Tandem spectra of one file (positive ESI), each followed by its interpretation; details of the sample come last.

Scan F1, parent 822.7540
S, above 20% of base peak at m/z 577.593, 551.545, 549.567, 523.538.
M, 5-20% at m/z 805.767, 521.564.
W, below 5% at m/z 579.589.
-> Best ion formula, uncertain: C51H100NO6+. A better scan would help confirm this. RT 70.6 min.

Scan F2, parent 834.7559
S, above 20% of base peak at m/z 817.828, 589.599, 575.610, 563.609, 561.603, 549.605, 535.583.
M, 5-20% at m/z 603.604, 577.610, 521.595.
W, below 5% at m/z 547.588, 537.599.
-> Best ion formula, uncertain: C52H100NO6+. A better scan would help confirm this. RT 70.0 min.

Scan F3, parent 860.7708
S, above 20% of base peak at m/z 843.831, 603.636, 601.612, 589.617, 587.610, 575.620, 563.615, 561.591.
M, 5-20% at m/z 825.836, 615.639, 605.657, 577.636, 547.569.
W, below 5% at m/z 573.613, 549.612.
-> Best ion formula, uncertain: C54H102NO6+. A better scan would help confirm this. RT 70.2 min.

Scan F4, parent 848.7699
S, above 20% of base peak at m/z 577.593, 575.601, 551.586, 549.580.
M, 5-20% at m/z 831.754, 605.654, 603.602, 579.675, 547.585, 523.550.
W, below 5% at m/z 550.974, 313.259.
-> Best ion formula, uncertain: C53H102NO6+. A better scan would help confirm this. RT 70.8 min.

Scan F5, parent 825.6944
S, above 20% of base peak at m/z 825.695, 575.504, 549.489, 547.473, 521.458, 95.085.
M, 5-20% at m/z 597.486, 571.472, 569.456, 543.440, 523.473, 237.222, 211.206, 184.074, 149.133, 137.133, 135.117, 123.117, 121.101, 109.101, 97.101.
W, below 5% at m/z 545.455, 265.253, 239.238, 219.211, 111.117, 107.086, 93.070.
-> Ion C51H94NaO6+, likely [M+Na]+ of C51H94O6; structure open. Likely class: Glycerolipids. RT 69.7 min.
Peak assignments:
  825.695 C51H94NaO6+ (precursor)
  597.486 C37H66NaO4+
  569.456 C35H62NaO4+
  547.473 C35H63O4+
  523.473 C33H63O4+
  521.458 C33H61O4+
  265.253 C18H33O+
  239.238 C16H31O+
  237.222 C16H29O+
  219.211 C16H27+
  211.206 C14H27O+
  184.074 C9H12O4+•
  149.133 C11H17+
  137.133 C10H17+
  135.117 C10H15+
  123.117 C9H15+
  121.101 C9H13+
  111.117 C8H15+
  109.101 C8H13+
  107.086 C8H11+
  97.101 C7H13+
  95.085 C7H11+
  93.070 C7H9+

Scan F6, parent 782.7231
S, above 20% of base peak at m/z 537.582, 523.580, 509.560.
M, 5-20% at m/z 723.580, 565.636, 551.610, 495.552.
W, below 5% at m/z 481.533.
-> Best ion formula, uncertain: C48H96NO6+. RT 70.0 min.

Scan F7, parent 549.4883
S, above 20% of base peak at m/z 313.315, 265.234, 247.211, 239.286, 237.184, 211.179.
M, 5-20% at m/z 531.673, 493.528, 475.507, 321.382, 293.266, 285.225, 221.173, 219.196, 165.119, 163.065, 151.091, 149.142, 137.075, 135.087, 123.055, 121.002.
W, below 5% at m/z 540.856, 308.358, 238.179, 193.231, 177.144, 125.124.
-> Ion formula C35H65O4+; adduct and structure open. A better scan would help confirm this. RT 69.6 min.

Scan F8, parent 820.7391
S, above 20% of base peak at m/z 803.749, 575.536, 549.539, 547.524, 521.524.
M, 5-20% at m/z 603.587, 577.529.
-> Best ion formula, uncertain: C51H98NO6+. A better scan would help confirm this. Much of the strong signal is not assigned to this ion. RT 69.6 min.

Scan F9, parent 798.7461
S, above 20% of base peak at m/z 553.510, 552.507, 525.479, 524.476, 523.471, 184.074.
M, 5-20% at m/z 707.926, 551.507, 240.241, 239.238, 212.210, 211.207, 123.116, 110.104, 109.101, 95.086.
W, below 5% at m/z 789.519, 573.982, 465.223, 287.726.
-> Best ion formula, uncertain: C49H98NO6+. The selected precursor is its M+2 isotope peak. RT 70.5 min.

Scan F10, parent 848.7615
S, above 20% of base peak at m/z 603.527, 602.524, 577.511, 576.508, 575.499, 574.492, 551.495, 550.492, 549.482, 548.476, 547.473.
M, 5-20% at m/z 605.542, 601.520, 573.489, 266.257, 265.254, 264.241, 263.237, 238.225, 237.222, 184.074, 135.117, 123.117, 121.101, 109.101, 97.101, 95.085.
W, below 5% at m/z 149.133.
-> Best ion formula, uncertain: C53H100NO6+. The selected precursor is its M+2 isotope peak. RT 69.8 min.

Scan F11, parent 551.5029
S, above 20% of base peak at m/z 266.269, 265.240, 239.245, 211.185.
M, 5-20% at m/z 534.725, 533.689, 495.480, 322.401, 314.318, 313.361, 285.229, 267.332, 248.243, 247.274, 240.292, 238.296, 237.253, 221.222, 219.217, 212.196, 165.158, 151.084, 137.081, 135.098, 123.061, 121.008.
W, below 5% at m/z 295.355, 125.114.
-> Ion formula C35H67O4+; adduct and structure open. A better scan would help confirm this. RT 70.5 min.

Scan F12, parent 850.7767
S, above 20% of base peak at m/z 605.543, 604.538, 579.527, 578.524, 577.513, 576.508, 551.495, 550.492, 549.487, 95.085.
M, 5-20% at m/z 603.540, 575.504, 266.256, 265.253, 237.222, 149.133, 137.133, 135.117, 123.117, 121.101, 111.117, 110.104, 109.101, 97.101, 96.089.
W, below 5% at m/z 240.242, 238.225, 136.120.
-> Best ion formula, uncertain: C53H102NO6+. The selected precursor is its M+2 isotope peak. RT 70.4 min.

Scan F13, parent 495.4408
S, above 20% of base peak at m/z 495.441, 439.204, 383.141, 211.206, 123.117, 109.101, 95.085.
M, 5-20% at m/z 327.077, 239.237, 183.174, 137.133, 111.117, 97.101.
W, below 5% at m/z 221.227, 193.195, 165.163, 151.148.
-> Best ion formula, uncertain: C31H59O4+. RT 69.7 min.
Peak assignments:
  495.441 C31H59O4+ (precursor)
  239.237 C16H31O+
  211.206 C14H27O+
  193.195 C14H25+
  183.174 C12H23O+
  165.163 C12H21+
  137.133 C10H17+
  123.117 C9H15+
  111.117 C8H15+
  109.101 C8H13+
  97.101 C7H13+
  95.085 C7H11+

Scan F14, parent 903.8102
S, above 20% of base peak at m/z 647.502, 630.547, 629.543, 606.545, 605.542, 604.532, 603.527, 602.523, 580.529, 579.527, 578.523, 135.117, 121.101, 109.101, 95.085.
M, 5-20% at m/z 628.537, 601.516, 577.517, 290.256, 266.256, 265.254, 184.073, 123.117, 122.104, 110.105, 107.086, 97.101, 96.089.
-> Small ions: 135.117 C10H15+, 123.117 C9H15+, 121.101 C9H13+, 109.101 C8H13+, 107.086 C8H11+, 97.101 C7H13+, 95.085 C7H11+. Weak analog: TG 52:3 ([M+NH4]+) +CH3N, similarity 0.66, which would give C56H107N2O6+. RT 70.8 min.

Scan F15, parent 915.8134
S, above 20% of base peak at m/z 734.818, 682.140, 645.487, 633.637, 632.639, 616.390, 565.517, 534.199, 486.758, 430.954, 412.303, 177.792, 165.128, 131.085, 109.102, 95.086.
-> Best ion formula, uncertain: C57H107N2O6+. Another ion of the same compound would help confirm this. RT 70.6 min.

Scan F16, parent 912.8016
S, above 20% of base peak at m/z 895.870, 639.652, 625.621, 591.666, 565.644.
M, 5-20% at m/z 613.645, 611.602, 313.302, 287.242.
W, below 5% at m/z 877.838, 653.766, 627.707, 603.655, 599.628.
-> Best ion formula, uncertain: C58H106NO6+. RT 70.8 min.

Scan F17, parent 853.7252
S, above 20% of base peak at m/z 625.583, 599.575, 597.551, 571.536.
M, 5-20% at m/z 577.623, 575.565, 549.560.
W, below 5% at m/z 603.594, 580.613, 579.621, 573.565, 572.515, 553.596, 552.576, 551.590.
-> Ion formula C53H98NaO6+; adduct and structure open. A better scan would help confirm this. RT 70.5 min.

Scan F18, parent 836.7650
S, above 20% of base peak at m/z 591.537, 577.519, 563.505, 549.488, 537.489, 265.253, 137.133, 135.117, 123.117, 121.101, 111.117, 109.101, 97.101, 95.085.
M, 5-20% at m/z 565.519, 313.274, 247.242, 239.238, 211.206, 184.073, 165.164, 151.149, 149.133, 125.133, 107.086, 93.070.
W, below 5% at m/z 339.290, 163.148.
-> Small ions: 165.164 C12H21+, 151.149 C11H19+, 149.133 C11H17+, 137.133 C10H17+, 135.117 C10H15+, 125.133 C9H17+, 123.117 C9H15+, 121.101 C9H13+, 111.117 C8H15+, 109.101 C8H13+, 107.086 C8H11+, 97.101 C7H13+, 95.085 C7H11+, 93.070 C7H9+. RT 70.7 min.

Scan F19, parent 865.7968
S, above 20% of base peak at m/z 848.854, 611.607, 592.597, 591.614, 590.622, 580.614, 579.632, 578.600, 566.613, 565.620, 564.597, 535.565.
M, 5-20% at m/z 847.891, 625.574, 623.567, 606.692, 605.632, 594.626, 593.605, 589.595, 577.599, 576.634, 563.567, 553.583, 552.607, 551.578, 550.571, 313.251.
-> Best ion formula, uncertain: C53H105N2O6+. Another ion of the same compound would help confirm this. RT 71.0 min.

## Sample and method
Sample origin: Homo sapiens
Instrument: LTQ Orbitrap Velos
Run details: material: Calu-3 2B4 cells; treatment: MERS-CoV delta16 mutant infection; method: lipidomics, positive mode; time: 24 hours
Dataset: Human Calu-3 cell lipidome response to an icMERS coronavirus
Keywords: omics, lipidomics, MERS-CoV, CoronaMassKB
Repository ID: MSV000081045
